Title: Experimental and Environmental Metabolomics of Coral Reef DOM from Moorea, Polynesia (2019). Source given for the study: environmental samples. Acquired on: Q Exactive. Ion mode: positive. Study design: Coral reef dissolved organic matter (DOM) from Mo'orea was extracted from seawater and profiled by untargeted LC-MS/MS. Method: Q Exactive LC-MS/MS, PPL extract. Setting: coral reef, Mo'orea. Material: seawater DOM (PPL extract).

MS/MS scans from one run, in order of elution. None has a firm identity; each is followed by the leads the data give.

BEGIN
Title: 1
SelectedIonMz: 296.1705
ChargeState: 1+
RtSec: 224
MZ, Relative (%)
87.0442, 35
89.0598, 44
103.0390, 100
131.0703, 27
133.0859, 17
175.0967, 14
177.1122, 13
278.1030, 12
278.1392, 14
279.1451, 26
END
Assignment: Tentatively 1,4,7,10,13,16-hexaoxacyclooctadecan-2-one, O=C1COCCOCCOCCOCCOCCO1 (C12H22O7, [M+NH4]+). (p = 0.64).
Structure candidates for C12H22O7 [M+NH4]+, most likely first: 1,4,7,10,13,16-hexaoxacyclooctadecan-2-one, O=C1COCCOCCOCCOCCOCCO1, p=0.64; not listed, p=0.36
Fragment ions: 177.1122 C8H17O4+; 175.0967 C8H15O4+; 133.0859 C6H13O3+; 131.0703 C6H11O3+; 103.0390 C4H7O3+; 89.0598 C4H9O2+; 87.0442 C4H7O2+

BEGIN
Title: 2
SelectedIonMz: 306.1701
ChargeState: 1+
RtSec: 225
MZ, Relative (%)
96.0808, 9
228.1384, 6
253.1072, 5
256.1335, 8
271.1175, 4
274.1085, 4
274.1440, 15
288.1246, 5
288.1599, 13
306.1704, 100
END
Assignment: C17H24NO4+; most likely C17H23NO4 as [M+H]+. No structure assigned. (p = 0.85).
Fragment ions: 306.1704 precursor; 288.1599 C17H22NO3+; 274.1440 C16H20NO3+; 256.1335 C16H18NO2+; 228.1384 C15H18NO+; 96.0808 C6H10N+

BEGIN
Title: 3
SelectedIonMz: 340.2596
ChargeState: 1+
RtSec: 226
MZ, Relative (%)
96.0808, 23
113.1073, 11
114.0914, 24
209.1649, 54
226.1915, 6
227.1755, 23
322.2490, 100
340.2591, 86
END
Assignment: Likely O=C1CCCCCNC(=O)CCCCCNC(=O)CCCCCN1 (C18H33N3O3, [M+H]+). Likely class: Lactams. (p = 0.75).
Structure candidates for C18H33N3O3 [M+H]+, most likely first: O=C1CCCCCNC(=O)CCCCCNC(=O)CCCCCN1, p=0.75; not listed, p=0.25
Fragment ions: 340.2591 precursor; 322.2490 C18H32N3O2+; 227.1755 C12H23N2O2+; 226.1915 C12H24N3O+; 209.1649 C12H21N2O+; 114.0914 C6H12NO+; 113.1073 C6H13N2+; 96.0808 C6H10N+

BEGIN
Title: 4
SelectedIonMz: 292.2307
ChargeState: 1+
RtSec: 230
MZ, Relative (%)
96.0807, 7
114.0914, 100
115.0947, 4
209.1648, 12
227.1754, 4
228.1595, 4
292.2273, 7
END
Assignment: Ranked ion formulas (unconfirmed): C15H34NO2S+, score 0.23.

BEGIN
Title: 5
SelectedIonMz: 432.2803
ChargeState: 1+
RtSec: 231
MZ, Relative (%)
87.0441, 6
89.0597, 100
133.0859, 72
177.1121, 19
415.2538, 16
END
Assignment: Likely Nonaethylene glycol, OCCOCCOCCOCCOCCOCCOCCOCCOCCO (C18H38O10, [M+NH4]+). Likely class: Organooxygen compounds. (p = 0.88).
Structure candidates for C18H38O10 [M+NH4]+, most likely first: Nonaethylene glycol, OCCOCCOCCOCCOCCOCCOCCOCCOCCO, p=0.88; not listed, p=0.12
Fragment ions: 415.2538 C18H39O10+; 177.1121 C8H17O4+ from *CCOCCOCCOCCO; 133.0859 C6H13O3+ from *CCOCCOCCO; 89.0597 C4H9O2+ from *CCOCCO; 87.0441 C4H7O2+

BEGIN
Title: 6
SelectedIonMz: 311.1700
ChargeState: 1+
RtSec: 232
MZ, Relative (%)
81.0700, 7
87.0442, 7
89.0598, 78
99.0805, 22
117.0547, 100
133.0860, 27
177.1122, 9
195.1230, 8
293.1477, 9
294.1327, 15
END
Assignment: [M+H]+ of C13H26O8; a weak lead is COC(=O)COCCOCCOCCOCCOCCO or something close to it. (p = 0.51).
Structure candidates for C13H26O8 [M+H]+, most likely first: COC(=O)COCCOCCOCCOCCOCCO, p=0.21; not listed, p=0.79
Fragment ions: 195.1230 C8H19O5+; 177.1122 C8H17O4+; 133.0860 C6H13O3+; 117.0547 C5H9O3+; 99.0805 C6H11O+; 89.0598 C4H9O2+; 87.0442 C4H7O2+; 81.0700 C6H9+

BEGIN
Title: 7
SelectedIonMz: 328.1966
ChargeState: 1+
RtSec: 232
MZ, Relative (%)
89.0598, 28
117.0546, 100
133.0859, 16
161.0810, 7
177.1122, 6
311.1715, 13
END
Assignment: Likely COC(=O)COCCOCCOCCOCCOCCO (C13H26O8, [M+NH4]+). Likely class: Carboxylic acids and derivatives. (p = 0.73).
Structure candidates for C13H26O8 [M+NH4]+, most likely first: COC(=O)COCCOCCOCCOCCOCCO, p=0.73; not listed, p=0.27
Fragment ions: 177.1122 C8H17O4+ from *CCOCCOCCOCCO; 161.0810 C7H13O4+; 133.0859 C6H13O3+ from *CCOCCOCCO; 117.0546 C5H9O3+; 89.0598 C4H9O2+ from *CCOCCO

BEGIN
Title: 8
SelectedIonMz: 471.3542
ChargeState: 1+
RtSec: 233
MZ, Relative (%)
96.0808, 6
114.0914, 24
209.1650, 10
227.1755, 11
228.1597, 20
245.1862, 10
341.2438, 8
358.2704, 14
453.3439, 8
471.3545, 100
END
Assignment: Tentatively NCCCCCC(=O)NCCCCCC(=O)NCCCCCC(=O)NCCCCCC(=O)O (C24H46N4O5, [M+H]+). Likely class: Fatty Acyls. (p = 0.60).
Structure candidates for C24H46N4O5 [M+H]+, most likely first: NCCCCCC(=O)NCCCCCC(=O)NCCCCCC(=O)NCCCCCC(=O)O, p=0.60; not listed, p=0.40
Fragment ions: 471.3545 precursor; 453.3439 C24H45N4O4+; 358.2704 C18H36N3O4+; 341.2438 C18H33N2O4+; 245.1862 C12H25N2O3+; 228.1597 C12H22NO3+; 227.1755 C12H23N2O2+; 209.1650 C12H21N2O+; 114.0914 C6H12NO+; 96.0808 C6H10N+

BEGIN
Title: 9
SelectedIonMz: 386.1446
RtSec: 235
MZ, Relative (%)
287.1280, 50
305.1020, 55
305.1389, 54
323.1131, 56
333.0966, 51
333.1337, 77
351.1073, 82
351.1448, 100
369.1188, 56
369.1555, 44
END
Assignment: C17H24NO9+; most likely C17H20O9 as [M+NH4]+. No structure assigned. (p = 0.93).
Fragment ions: 369.1188 C17H21O9+; 351.1073 C17H19O8+; 333.0966 C17H17O7+; 323.1131 C16H19O7+; 305.1020 C16H17O6+

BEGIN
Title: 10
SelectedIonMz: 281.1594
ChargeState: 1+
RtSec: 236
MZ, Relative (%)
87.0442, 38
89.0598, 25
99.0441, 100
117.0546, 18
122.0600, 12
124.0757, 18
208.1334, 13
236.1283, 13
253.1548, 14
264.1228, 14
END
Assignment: Ranked ion formulas (unconfirmed): C12H25O7+, score 0.31. Low-mass fragments fit 124.0757 C7H10NO+, 122.0600 C7H8NO+, 117.0546 C5H9O3+, 89.0598 C4H9O2+, 87.0442 C4H7O2+. Often a marker: 89.0598 (polyethylene glycol unit); isomers are possible.

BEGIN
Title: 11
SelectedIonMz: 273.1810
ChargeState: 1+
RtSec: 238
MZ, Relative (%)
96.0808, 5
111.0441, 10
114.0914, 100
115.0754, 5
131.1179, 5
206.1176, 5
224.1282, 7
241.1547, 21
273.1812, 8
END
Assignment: C13H25N2O4+; most likely C13H24N2O4 as [M+H]+. No structure assigned. Likely class: Fatty Acyls. (p = 0.99).
Structure candidates for C13H24N2O4 [M+H]+, most likely first: NC(=O)CCCCCNC(=O)CCCCCC(=O)O (in silico), p=0.07; COC(=O)CCCCC(=O)NCCCCCC(N)=O (in silico), p=0.05; not listed, p=0.88
Fragment ions: 273.1812 precursor; 241.1547 C12H21N2O3+; 224.1282 C12H18NO3+; 206.1176 C12H16NO2+; 131.1179 C6H15N2O+; 115.0754 C6H11O2+; 114.0914 C6H12NO+; 111.0441 C6H7O2+; 96.0808 C6H10N+

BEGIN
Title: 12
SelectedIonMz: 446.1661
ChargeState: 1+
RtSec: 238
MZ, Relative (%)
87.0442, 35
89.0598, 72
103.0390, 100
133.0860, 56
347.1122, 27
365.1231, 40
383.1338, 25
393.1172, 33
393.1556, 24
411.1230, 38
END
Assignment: C19H28NO11+; most likely C19H24O11 as [M+NH4]+. No structure assigned. (p = 0.89).
Fragment ions: 393.1172 C19H21O9+; 383.1338 C18H23O9+; 365.1231 C18H21O8+; 347.1122 C18H19O7+; 133.0860 C6H13O3+; 103.0390 C4H7O3+; 89.0598 C4H9O2+; 87.0442 C4H7O2+

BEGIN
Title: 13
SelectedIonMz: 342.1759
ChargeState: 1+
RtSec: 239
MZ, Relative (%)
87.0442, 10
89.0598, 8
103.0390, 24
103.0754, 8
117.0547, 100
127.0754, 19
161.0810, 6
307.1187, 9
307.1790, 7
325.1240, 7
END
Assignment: [M+NH4]+ of C13H24O9; a weak lead is COC(=O)COCCOCCOCCOCCOCC(=O)O or something close to it. Likely class: Carboxylic acids and derivatives. (p = 0.50).
Structure candidates for C13H24O9 [M+NH4]+, most likely first: COC(=O)COCCOCCOCCOCCOCC(=O)O, p=0.24; not listed, p=0.76
Fragment ions: 161.0810 C7H13O4+; 127.0754 C7H11O2+; 117.0547 C5H9O3+; 103.0754 C5H11O2+; 103.0390 C4H7O3+; 89.0598 C4H9O2+; 87.0442 C4H7O2+

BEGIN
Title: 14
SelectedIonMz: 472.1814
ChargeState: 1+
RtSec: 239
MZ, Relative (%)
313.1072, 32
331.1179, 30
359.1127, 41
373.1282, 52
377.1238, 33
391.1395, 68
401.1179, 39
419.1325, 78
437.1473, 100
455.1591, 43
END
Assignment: C21H30NO11+; most likely C21H26O11 as [M+NH4]+. No structure assigned. (p = 0.95).
Fragment ions: 391.1395 C20H23O8+; 377.1238 C19H21O8+; 373.1282 C20H21O7+; 359.1127 C19H19O7+; 331.1179 C18H19O6+; 313.1072 C18H17O5+

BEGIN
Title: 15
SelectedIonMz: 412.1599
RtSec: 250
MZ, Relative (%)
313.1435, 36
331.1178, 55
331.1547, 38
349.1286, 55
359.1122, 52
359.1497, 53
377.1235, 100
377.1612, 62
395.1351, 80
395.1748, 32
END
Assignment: C19H26NO9+; most likely C19H22O9 as [M+NH4]+. No structure assigned. (p = 0.89).
Fragment ions: 395.1351 C19H23O9+; 377.1235 C19H21O8+; 359.1122 C19H19O7+; 349.1286 C18H21O7+; 331.1178 C18H19O6+

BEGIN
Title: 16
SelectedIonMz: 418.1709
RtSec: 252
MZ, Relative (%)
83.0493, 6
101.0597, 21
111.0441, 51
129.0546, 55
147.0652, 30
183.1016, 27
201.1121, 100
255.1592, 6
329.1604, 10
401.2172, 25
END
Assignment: C18H28NO10+; most likely C18H24O10 as [M+NH4]+. No structure assigned. A better scan would help confirm this. (p = 0.87).
Fragment ions: 329.1604 C16H25O7+; 255.1592 C14H23O4+; 201.1121 C10H17O4+; 183.1016 C10H15O3+; 147.0652 C6H11O4+; 129.0546 C6H9O3+; 111.0441 C6H7O2+; 101.0597 C5H9O2+; 83.0493 C5H7O+

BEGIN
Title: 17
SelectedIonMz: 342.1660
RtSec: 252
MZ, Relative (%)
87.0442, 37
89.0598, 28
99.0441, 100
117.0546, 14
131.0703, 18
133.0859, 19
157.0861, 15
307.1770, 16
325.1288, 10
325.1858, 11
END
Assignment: Ion formula probably C15H24N3O6+. A better scan would help confirm this. (p = 0.69).
Fragment ions: 157.0861 C8H13O3+; 133.0859 C6H13O3+; 131.0703 C6H11O3+; 117.0546 C5H9O3+; 99.0441 C5H7O2+; 89.0598 C4H9O2+; 87.0442 C4H7O2+

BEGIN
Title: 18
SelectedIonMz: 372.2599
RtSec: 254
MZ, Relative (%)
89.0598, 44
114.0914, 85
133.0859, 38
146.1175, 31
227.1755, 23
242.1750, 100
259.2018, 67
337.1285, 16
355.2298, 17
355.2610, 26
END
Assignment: Ion formula probably C16H38NO8+. (p = 0.75).
Fragment ions: 242.1750 C13H24NO3+; 133.0859 C6H13O3+; 89.0598 C4H9O2+

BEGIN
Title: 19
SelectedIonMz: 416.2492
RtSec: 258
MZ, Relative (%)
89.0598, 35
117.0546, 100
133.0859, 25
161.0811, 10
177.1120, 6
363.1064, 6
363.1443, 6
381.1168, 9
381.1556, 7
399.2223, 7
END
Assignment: [M+NH4]+ of C17H34O10; a weak lead is COC(=O)COCCOCCOCCOCCOCCOCCOCCO or something close to it. Likely class: Carboxylic acids and derivatives. (p = 0.52).
Structure candidates for C17H34O10 [M+NH4]+, most likely first: COC(=O)COCCOCCOCCOCCOCCOCCOCCO, p=0.38; not listed, p=0.62
Fragment ions: 399.2223 C17H35O10+; 177.1120 C8H17O4+; 161.0811 C7H13O4+; 133.0859 C6H13O3+; 117.0546 C5H9O3+; 89.0598 C4H9O2+

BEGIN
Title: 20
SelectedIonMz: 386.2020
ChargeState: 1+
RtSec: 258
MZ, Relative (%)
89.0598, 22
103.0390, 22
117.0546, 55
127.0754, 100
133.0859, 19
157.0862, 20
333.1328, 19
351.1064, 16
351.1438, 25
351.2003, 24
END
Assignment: Ion formula probably C15H32NO10+. (p = 0.64).
Fragment ions: 157.0862 C8H13O3+; 133.0859 C6H13O3+; 127.0754 C7H11O2+; 117.0546 C5H9O3+; 103.0390 C4H7O3+; 89.0598 C4H9O2+

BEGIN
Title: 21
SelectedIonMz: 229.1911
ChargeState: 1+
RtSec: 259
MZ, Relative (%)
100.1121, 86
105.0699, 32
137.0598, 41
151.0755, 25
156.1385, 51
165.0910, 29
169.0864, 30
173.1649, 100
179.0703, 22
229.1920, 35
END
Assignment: Tentatively N-[6-(propanoylamino)hexyl]propanamide, CCC(=O)NCCCCCCNC(=O)CC (C12H24N2O2, [M+H]+). Likely class: Carboxylic acids and derivatives. (p = 0.52).
Structure candidates for C12H24N2O2 [M+H]+, most likely first: N-[6-(propanoylamino)hexyl]propanamide, CCC(=O)NCCCCCCNC(=O)CC, p=0.52; not listed, p=0.48
Fragment ions: 229.1920 precursor; 173.1649 C9H21N2O+; 156.1385 C9H18NO+; 105.0699 C8H9+; 100.1121 C6H14N+

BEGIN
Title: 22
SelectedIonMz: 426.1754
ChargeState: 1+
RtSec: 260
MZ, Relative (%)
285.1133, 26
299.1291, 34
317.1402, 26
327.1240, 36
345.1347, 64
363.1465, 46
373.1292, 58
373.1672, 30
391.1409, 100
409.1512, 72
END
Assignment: C20H28NO9+; most likely C20H24O9 as [M+NH4]+. No structure assigned.

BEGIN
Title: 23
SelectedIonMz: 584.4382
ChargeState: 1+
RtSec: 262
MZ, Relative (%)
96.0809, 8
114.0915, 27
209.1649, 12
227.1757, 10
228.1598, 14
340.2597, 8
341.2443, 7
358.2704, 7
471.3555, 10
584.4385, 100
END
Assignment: Likely NCCCCCC(=O)NCCCCCC(=O)NCCCCCC(=O)NCCCCCC(=O)NCCCCCC(=O)O (C30H57N5O6, [M+H]+). Likely class: Fatty Acyls. (p = 0.77).
Structure candidates for C30H57N5O6 [M+H]+, most likely first: NCCCCCC(=O)NCCCCCC(=O)NCCCCCC(=O)NCCCCCC(=O)NCCCCCC(=O)O, p=0.77; not listed, p=0.23
Fragment ions: 584.4385 precursor; 358.2704 C18H36N3O4+ from *NCCCCCC(=O)NCCCCCC(=O)NCCCCCC(=O)O; 341.2443 C18H33N2O4+ from *CCCCCC(=O)NCCCCCC(=O)NCCCCCC(=O)O; 340.2597 C18H34N3O3+ from *C(=O)CCCCCNC(=O)CCCCCNC(=O)CCCCCN; 228.1598 C12H22NO3+ from *CCCCCC(=O)NCCCCCC(=O)O; 227.1757 C12H23N2O2+ from *C(=O)CCCCCNC(=O)CCCCCN; 209.1649 C12H21N2O+; 114.0915 C6H12NO+ from *C(=O)CCCCCN; 96.0809 C6H10N+

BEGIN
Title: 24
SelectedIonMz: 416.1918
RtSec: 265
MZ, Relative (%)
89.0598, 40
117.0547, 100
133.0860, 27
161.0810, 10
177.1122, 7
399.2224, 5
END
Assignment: Ion formula probably C19H30NO9+. (p = 0.56).
Structure candidates for C19H26O9 [M+NH4]+, most likely first: COC(=O)COCCOCCOCCOCCOC(=O)C(=O)c1ccccc1, p=0.31; not listed, p=0.69
Fragment ions: 177.1122 C8H17O4+; 161.0810 C7H13O4+; 133.0860 C6H13O3+; 117.0547 C5H9O3+; 89.0598 C4H9O2+

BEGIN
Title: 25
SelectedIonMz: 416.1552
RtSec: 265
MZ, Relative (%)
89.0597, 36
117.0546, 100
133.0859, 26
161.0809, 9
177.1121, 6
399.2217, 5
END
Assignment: C18H26NO10+; most likely C18H22O10 as [M+NH4]+. No structure assigned. (p = 0.84).
Fragment ions: 177.1121 C8H17O4+; 161.0809 C7H13O4+; 133.0859 C6H13O3+; 117.0546 C5H9O3+; 89.0597 C4H9O2+

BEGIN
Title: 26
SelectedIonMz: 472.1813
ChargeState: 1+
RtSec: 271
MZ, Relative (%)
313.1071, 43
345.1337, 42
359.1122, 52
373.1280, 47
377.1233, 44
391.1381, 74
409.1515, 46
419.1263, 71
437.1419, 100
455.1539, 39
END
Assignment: C21H30NO11+; most likely C21H26O11 as [M+NH4]+. No structure assigned. (p = 0.99).
Fragment ions: 455.1539 C21H27O11+; 391.1381 C20H23O8+; 377.1233 C19H21O8+; 373.1280 C20H21O7+; 359.1122 C19H19O7+; 345.1337 C19H21O6+; 313.1071 C18H17O5+

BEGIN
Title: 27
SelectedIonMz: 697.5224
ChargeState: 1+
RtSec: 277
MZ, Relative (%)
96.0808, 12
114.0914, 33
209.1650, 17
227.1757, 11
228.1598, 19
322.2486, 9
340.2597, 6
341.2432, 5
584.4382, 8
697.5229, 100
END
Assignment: Likely NCCCCCC(=O)NCCCCCC(=O)NCCCCCC(=O)NCCCCCC(=O)NCCCCCC(=O)NCCCCCC(=O)O (C36H68N6O7, [M+H]+). (p = 0.78).
Structure candidates for C36H68N6O7 [M+H]+, most likely first: NCCCCCC(=O)NCCCCCC(=O)NCCCCCC(=O)NCCCCCC(=O)NCCCCCC(=O)NCCCCCC(=O)O, p=0.78; not listed, p=0.22
Fragment ions: 697.5229 precursor; 584.4382 C30H58N5O6+; 341.2432 C18H33N2O4+ from *CCCCCC(=O)NCCCCCC(=O)NCCCCCC(=O)O; 340.2597 C18H34N3O3+ from *C(=O)CCCCCNC(=O)CCCCCNC(=O)CCCCCN; 322.2486 C18H32N3O2+; 228.1598 C12H22NO3+ from *CCCCCC(=O)NCCCCCC(=O)O; 227.1757 C12H23N2O2+ from *C(=O)CCCCCNC(=O)CCCCCN; 209.1650 C12H21N2O+; 114.0914 C6H12NO+ from *C(=O)CCCCCN; 96.0808 C6H10N+

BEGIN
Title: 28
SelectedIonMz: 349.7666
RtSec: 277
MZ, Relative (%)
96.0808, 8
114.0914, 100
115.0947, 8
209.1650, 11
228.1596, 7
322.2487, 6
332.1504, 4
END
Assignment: Low-mass fragments fit 114.0914 C6H12NO+, 96.0808 C6H10N+.

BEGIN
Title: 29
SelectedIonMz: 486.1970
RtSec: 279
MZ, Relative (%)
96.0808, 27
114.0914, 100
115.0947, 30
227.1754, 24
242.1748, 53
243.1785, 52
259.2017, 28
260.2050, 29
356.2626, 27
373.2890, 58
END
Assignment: The ion is C22H32NO11+.

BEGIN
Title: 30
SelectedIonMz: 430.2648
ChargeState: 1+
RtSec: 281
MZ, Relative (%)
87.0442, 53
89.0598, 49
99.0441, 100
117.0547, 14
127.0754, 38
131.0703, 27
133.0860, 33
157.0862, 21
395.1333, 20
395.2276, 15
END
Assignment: [M+NH4]+ of C18H36O10; a weak lead is COC(=O)CCOCCOCCOCCOCCOCCOCCOCCO or something close to it. (p = 0.51).
Structure candidates for C18H36O10 [M+NH4]+, most likely first: COC(=O)CCOCCOCCOCCOCCOCCOCCOCCO, p=0.27; not listed, p=0.73
Fragment ions: 395.2276 C18H35O9+; 157.0862 C8H13O3+; 133.0860 C6H13O3+; 131.0703 C6H11O3+; 127.0754 C7H11O2+; 117.0547 C5H9O3+; 99.0441 C5H7O2+; 89.0598 C4H9O2+; 87.0442 C4H7O2+
